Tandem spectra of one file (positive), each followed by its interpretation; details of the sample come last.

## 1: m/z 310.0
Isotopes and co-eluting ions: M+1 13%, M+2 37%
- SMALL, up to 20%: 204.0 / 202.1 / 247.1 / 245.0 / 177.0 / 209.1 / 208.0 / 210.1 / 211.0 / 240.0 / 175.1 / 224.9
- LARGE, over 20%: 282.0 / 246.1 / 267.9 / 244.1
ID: Likely inorganic or metal-containing ion. A better scan would help confirm this. RT 15 s. CE 35.

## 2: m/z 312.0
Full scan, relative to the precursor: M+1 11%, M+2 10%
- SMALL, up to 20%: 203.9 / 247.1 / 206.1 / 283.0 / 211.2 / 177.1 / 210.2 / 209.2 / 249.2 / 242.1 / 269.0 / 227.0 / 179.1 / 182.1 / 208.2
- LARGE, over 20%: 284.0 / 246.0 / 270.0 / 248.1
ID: Likely inorganic or metal-containing ion. A better scan would help confirm this. RT 15 s. CE 35.

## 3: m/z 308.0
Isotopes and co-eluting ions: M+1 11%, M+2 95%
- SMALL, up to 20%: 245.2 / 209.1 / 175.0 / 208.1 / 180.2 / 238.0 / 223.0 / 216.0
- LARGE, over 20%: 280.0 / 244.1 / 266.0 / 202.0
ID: Likely inorganic or metal-containing ion. A better scan would help confirm this. RT 16 s. CE 35.

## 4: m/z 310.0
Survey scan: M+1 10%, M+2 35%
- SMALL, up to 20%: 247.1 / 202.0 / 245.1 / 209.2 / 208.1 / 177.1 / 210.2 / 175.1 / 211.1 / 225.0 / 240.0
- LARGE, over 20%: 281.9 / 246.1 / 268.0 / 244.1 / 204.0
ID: Likely inorganic or metal-containing ion. A better scan would help confirm this. RT 16 s. CE 35.

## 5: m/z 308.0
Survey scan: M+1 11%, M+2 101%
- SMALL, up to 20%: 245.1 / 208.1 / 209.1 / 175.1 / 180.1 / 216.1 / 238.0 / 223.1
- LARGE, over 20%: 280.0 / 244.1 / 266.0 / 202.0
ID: Likely inorganic or metal-containing ion. A better scan would help confirm this. RT 17 s. CE 35.

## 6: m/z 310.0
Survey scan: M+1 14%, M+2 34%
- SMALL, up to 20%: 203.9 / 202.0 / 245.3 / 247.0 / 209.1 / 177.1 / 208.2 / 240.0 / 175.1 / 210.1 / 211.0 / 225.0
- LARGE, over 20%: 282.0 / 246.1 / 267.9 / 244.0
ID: Likely inorganic or metal-containing ion. A better scan would help confirm this. RT 17 s. CE 35.

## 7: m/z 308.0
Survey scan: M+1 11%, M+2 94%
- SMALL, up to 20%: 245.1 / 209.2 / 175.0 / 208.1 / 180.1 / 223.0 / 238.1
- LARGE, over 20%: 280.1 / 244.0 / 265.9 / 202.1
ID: Likely inorganic or metal-containing ion. A better scan would help confirm this. RT 19 s. CE 35.

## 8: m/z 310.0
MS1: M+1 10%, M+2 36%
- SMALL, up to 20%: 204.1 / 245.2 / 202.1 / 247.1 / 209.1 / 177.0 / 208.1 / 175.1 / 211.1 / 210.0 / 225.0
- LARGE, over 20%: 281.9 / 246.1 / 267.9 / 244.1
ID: Likely inorganic or metal-containing ion. A better scan would help confirm this. RT 19 s. CE 35.

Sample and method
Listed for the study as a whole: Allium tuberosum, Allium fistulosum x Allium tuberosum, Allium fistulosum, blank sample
MS platform: LTQ-FT (Thermo Fisher Scientific)
This injection: tissue: leaf; cultivar: Kinumidori; organism: Allium tuberosum
Dataset: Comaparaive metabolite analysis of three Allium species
